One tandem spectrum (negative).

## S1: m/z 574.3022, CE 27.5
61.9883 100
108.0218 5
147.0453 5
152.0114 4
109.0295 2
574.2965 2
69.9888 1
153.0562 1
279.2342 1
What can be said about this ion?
Tentative formulas, best first: C31H44NO9-, score 0.90. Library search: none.

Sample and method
Species named by the depositors: Melia azedarach
MS platform: Q Exactive
Dataset: Reference metabolome of Melia azedarach, several tissues, redundant spectra removed
